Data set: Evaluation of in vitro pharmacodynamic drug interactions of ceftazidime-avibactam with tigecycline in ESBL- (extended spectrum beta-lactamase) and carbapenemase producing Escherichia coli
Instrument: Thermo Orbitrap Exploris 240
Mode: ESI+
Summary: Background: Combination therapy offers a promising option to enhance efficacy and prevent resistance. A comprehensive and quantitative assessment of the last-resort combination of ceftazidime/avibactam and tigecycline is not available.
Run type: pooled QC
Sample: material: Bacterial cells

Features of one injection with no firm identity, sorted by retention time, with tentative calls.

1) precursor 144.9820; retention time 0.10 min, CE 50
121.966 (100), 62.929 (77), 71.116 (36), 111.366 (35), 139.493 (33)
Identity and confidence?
Likely inorganic or metal-containing ion.

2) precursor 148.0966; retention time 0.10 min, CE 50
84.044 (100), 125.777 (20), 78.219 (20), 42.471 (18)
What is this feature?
Composition C6H14NO3+; not identified further. This scan alone may not settle the call. The spectrum may be mixed.
Peak formulas, by exact mass: 84.044 C4H6NO+ (loss of C2H8O2)

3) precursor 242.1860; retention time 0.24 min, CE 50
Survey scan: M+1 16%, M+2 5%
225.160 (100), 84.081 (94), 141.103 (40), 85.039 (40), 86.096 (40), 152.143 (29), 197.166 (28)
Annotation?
Ion C12H24N3O2+, likely [M+H]+ of C12H23N3O2; structure open.
Peak formulas, by exact mass: 84.081 C5H10N+; 85.039 C3H5N2O+; 86.096 C5H12N+; 141.103 C7H13N2O+; 152.143 C10H18N+ (loss of C2H6N2O2); 225.160 C12H21N2O2+ (loss of NH3)
Structure candidates for C12H23N3O2 [M+H]+, most likely first: 3-(4-aminobutyl)-6-(2-methylpropyl)piperazine-2,5-dione, CC(C)CC1NC(=O)C(CCCCN)NC1=O, p=34%; 3-(4-aminobutyl)-6-[(2S)-butan-2-yl]piperazine-2,5-dione, CCC(C)C1NC(=O)C(CCCCN)NC1=O (in silico), p=12%; something else, p=54%

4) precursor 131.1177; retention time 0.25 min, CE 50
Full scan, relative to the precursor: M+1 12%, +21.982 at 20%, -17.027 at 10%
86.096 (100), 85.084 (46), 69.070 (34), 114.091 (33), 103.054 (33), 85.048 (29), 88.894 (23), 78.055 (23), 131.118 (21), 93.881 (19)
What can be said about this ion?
Composition C6H15N2O+; not identified further. This scan alone may not settle the call.

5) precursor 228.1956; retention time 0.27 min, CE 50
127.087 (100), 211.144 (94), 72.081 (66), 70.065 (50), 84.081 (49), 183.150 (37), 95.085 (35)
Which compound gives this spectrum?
Ion C13H26NO2+, likely [M+H]+ of C13H25NO2; structure open. The spectrum may be mixed.

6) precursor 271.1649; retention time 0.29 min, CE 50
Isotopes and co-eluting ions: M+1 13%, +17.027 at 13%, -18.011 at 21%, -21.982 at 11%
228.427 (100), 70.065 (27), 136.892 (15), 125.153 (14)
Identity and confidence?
Ion formula probably C13H23N2O4+. Much of the strong signal is not assigned to this ion.

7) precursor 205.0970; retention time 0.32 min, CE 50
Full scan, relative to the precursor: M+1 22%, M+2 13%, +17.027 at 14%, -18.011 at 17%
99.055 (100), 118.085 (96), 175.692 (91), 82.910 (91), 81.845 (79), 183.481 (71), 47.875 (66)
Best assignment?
Ion formula probably C11H13N2O2+. Much of the strong signal is not assigned to this ion.

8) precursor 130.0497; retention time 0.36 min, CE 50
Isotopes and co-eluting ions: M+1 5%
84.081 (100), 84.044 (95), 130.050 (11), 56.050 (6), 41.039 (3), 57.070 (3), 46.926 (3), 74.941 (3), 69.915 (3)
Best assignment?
Composition C5H8NO3+; not identified further.

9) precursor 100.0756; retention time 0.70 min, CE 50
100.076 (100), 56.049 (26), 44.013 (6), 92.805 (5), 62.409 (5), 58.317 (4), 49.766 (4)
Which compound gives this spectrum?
Composition C5H10NO+; not identified further.
Peak formulas, by exact mass: 44.013 CH2NO+ (loss of C4H8); 56.049 C3H6N+ (loss of C2H4O); 100.076 C5H10NO+ (precursor)

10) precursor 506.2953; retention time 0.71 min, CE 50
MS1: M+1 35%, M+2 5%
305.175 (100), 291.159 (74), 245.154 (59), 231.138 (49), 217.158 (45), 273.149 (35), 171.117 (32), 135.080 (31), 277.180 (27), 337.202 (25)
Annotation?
Fragments with one fitting formula: 171.117 C13H15+, 135.080 C9H11O+.

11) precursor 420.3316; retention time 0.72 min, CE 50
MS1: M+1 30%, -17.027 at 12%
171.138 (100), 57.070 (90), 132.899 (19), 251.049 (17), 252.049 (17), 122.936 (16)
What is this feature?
Ion formula probably C22H46NO6+.
Peak formulas, by exact mass: 57.070 C4H9+; 171.138 C10H19O2+
Structure candidates for C22H42O6 [M+NH4]+, most likely first: Triethylene glycol bis(2-ethylhexanoate), CCCCC(CC)C(=O)OCCOCCOCCOC(=O)C(CC)CCCC, p=20%; something else, p=80%

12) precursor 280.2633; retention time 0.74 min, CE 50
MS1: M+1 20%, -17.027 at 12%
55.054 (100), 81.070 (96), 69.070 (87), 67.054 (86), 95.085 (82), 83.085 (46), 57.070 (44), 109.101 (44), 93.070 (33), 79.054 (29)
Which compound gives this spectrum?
Tentatively the lipid FA 18:2 amide (C18H33NO, [M+H]+).
Peak formulas, by exact mass: 55.054 C4H7+; 57.070 C4H9+; 67.054 C5H7+; 69.070 C5H9+; 79.054 C6H7+; 81.070 C6H9+; 83.085 C6H11+; 93.070 C7H9+; 95.085 C7H11+; 109.101 C8H13+

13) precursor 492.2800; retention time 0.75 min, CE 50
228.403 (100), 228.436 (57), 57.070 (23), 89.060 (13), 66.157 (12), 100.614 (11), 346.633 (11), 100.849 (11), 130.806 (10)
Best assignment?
Ion formula probably C22H39N5NaO6+. This ion alone may not settle the call. Much of the strong signal is not assigned to this ion. The spectrum may be mixed.

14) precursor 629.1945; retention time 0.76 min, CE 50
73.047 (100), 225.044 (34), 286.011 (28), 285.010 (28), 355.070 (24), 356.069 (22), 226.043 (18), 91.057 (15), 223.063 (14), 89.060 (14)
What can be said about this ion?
Likely siloxane background ion.

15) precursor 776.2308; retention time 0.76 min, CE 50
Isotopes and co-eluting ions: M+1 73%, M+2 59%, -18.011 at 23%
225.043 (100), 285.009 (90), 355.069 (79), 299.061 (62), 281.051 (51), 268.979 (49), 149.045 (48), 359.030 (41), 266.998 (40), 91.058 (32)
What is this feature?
Unknown.

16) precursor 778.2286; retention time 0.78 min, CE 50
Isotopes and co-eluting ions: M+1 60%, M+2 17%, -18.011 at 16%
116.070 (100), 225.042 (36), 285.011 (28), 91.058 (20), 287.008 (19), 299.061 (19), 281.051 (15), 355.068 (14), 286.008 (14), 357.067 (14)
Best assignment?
Fragments with one fitting formula: 116.070 C5H10NO2+.

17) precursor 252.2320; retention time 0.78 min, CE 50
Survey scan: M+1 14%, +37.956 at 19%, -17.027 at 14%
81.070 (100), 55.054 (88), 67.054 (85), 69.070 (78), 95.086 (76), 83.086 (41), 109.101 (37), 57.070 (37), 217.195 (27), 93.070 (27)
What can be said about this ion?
Tentatively the lipid FA 16:2 amide (C16H29NO, [M+H]+).
Peak formulas, by exact mass: 55.054 C4H7+; 57.070 C4H9+; 67.054 C5H7+; 69.070 C5H9+; 81.070 C6H9+; 83.086 C6H11+; 93.070 C7H9+; 95.086 C7H11+; 109.101 C8H13+; 217.195 C16H25+ (loss of H2O + NH3)

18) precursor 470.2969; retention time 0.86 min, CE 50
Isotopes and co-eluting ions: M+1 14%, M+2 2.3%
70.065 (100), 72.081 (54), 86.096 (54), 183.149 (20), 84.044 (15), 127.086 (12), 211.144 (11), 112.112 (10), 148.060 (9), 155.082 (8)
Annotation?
Ion formula probably C22H40N5O6+.
Peak formulas, by exact mass: 70.065 C4H8N+; 72.081 C4H10N+; 84.044 C4H6NO+; 86.096 C5H12N+; 112.112 C7H14N+; 127.086 C6H11N2O+; 148.060 C5H10NO4+; 155.082 C7H11N2O2+; 183.149 C10H19N2O+; 211.144 C11H19N2O2+

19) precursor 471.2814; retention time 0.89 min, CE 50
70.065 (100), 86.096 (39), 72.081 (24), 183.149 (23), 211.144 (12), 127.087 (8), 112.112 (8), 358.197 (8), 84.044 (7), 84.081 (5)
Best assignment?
Ion formula probably C22H39N4O7+. The spectrum may be mixed.
Peak formulas, by exact mass: 70.065 C4H8N+; 72.081 C4H10N+; 84.044 C4H6NO+; 84.081 C5H10N+; 86.096 C5H12N+; 112.112 C7H14N+; 127.087 C6H11N2O+; 183.149 C10H19N2O+; 211.144 C11H19N2O2+; 358.197 C16H28N3O6+

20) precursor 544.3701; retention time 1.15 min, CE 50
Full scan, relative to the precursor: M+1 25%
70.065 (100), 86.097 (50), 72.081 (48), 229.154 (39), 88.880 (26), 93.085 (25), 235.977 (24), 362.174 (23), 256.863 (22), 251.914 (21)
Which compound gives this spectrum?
Fragments with one fitting formula: 86.097 C5H12N+, 72.081 C4H10N+, 70.065 C4H8N+. Commonly read as 86.097 (leucine or isoleucine immonium), 70.065 (proline immonium), though other structures fit.

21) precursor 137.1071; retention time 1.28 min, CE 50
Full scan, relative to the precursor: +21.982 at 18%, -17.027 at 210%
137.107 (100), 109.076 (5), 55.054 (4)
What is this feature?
Ion C8H13N2+, likely [M+H]+ of C8H12N2; structure open. This scan alone may not settle the call.
Peak formulas, by exact mass: 55.054 C4H7+ (loss of C4H6N2); 109.076 C6H9N2+ (loss of C2H4); 137.107 C8H13N2+ (precursor)
Structure candidates for C8H12N2 [M+H]+, most likely first: 2-ethyl-3,5-dimethylpyrazine, CCc1ncc(C)nc1C, p=37%; 3-Ethyl-2,5-dimethylpyrazine, CCc1nc(C)cnc1C, p=20%; 2,3-Diethylpyrazine, CCc1nccnc1CC, p=3%; something else, p=40%

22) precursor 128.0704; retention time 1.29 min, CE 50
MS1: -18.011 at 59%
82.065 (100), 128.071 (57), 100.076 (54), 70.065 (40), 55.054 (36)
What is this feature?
Ion C6H10NO2+, likely [M+H]+ of C6H9NO2; structure open.
Peak formulas, by exact mass: 55.054 C4H7+ (loss of C2H3NO2); 70.065 C4H8N+ (loss of C2H2O2); 82.065 C5H8N+ (loss of CH2O2); 100.076 C5H10NO+ (loss of CO); 128.071 C6H10NO2+ (precursor)

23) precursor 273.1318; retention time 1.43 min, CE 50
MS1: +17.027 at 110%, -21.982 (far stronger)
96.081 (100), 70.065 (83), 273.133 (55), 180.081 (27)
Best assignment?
Ion formula probably C12H18N4NaO2+. This ion alone may not settle the call.
Peak formulas, by exact mass: 70.065 C4H8N+; 96.081 C6H10N+; 273.133 C12H18N4NaO2+ (precursor)

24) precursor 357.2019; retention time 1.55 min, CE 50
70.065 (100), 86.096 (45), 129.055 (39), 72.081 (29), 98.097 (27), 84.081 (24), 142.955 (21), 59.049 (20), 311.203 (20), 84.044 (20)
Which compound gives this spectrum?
Ion C17H29N2O6+, likely [M+H]+ of C17H28N2O6; structure open. This scan alone may not settle the call. The spectrum may be mixed.
Peak formulas, by exact mass: 59.049 C3H7O+; 70.065 C4H8N+; 72.081 C4H10N+; 84.044 C4H6NO+; 84.081 C5H10N+; 86.096 C5H12N+; 98.097 C6H12N+; 129.055 C6H9O3+

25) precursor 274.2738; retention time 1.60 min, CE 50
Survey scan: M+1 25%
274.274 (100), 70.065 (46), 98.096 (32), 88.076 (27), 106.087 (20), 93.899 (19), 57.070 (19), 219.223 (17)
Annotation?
Ion C16H36NO2+, likely [M+H]+ of C16H35NO2; structure open.
Peak formulas, by exact mass: 57.070 C4H9+; 70.065 C4H8N+; 88.076 C4H10NO+; 98.096 C6H12N+; 106.087 C4H12NO2+; 274.274 C16H36NO2+ (precursor)
Structure candidates, most likely first: Lauryldiethanolamine, CCCCCCCCCCCCN(CCO)CCO as [M+H]+, p=30%; Palmitic acid, CCCCCCCCCCCCCCCC(=O)O as [M+NH4]+, p=11%; something else, p=59%

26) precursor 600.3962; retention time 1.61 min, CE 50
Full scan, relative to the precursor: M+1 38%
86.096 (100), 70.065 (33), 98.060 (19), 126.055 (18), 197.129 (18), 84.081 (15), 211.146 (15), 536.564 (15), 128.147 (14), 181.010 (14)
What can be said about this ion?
Fragments with one fitting formula: 126.055 C6H8NO2+, 86.096 C5H12N+, 84.081 C5H10N+, 70.065 C4H8N+. Commonly read as 86.096 (leucine or isoleucine immonium), 84.081 (lysine or pipecolate immonium), 70.065 (proline immonium), though other structures fit.

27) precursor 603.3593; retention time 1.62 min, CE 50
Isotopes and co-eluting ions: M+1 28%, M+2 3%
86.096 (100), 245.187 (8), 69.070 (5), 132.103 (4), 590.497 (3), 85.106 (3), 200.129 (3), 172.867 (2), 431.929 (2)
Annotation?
Fragments with one fitting formula: 86.096 C5H12N+, 69.070 C5H9+. Commonly read as 86.096 (leucine or isoleucine immonium), though other structures fit.

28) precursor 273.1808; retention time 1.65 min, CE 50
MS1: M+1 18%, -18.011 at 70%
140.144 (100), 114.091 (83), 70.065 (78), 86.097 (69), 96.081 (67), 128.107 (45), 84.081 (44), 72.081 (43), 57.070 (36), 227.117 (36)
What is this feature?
Ion C13H25N2O4+, likely [M+H]+ of C13H24N2O4; structure open. Likely class: Carboxylic acids and derivatives.
Peak formulas, by exact mass: 57.070 C4H9+; 70.065 C4H8N+; 72.081 C4H10N+; 84.081 C5H10N+; 86.097 C5H12N+; 96.081 C6H10N+; 114.091 C6H12NO+; 128.107 C7H14NO+; 140.144 C9H18N+

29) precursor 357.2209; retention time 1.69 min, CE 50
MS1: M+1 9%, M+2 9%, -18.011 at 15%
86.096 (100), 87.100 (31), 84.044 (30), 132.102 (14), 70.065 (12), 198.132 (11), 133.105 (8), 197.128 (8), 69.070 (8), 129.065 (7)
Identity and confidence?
Ion C17H30N3O5+, likely [M+H]+ of C17H29N3O5; structure open. What was isolated is the M+1 isotope of that ion.

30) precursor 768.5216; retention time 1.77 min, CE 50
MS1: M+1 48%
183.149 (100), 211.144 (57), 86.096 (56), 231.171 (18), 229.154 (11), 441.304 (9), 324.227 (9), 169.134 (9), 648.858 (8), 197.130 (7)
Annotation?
Fragments with one fitting formula: 169.134 C9H17N2O+, 86.096 C5H12N+. Commonly read as 86.096 (leucine or isoleucine immonium), though other structures fit.

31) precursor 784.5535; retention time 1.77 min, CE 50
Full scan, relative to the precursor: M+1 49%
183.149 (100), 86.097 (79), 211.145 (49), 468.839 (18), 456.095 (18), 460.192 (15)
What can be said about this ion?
Ion formula probably C39H74N7O9+.
Peak formulas, by exact mass: 86.097 C5H12N+; 183.149 C10H19N2O+; 211.145 C11H19N2O2+; 460.192 C17H28N6O9+•

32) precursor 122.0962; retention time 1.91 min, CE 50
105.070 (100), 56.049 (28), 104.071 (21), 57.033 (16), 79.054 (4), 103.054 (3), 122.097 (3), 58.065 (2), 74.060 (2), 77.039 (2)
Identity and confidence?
Tentatively Phenethylamine, NCCc1ccccc1 (C8H11N, [M+H]+). Likely class: Benzene and substituted derivatives. The spectrum may be mixed.
Peak formulas, by exact mass: 56.049 C3H6N+ (loss of C5H6); 79.054 C6H7+ (loss of C2H5N); 105.070 C8H9+ (loss of NH3); 122.097 C8H12N+ (precursor)
Structure candidates for C8H11N [M+H]+, most likely first: Phenethylamine, NCCc1ccccc1, p=54%; 2,6-Xylidine, Cc1cccc(C)c1N, p=4%; something else, p=42%

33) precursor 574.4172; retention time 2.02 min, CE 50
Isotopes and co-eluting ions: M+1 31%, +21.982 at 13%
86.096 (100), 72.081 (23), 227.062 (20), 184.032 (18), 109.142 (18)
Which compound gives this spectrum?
Fragments with one fitting formula: 86.096 C5H12N+, 72.081 C4H10N+. Commonly read as 86.096 (leucine or isoleucine immonium), though other structures fit.

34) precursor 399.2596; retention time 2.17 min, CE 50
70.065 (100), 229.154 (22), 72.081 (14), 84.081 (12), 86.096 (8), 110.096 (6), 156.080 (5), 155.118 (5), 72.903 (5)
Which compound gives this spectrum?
[M+H]+ of C19H34N4O5; a weak lead is CCC(C)C(NC(=O)C1CCCN1C(=O)C(NC(=O)C(C)N)C(C)C)C(=O)O or something close to it.
Peak formulas, by exact mass: 70.065 C4H8N+; 72.081 C4H10N+; 84.081 C5H10N+; 86.096 C5H12N+; 110.096 C7H12N+; 155.118 C8H15N2O+; 156.080 C11H10N+; 229.154 C11H21N2O3+
Structure candidates for C19H34N4O5 [M+H]+, most likely first: CCC(C)C(NC(=O)C1CCCN1C(=O)C(NC(=O)C(C)N)C(C)C)C(=O)O, p=19%; CC(C)CC(NC(=O)C1CCCN1C(=O)C(NC(=O)C(C)N)C(C)C)C(=O)O (in silico), p=3%; something else, p=78%
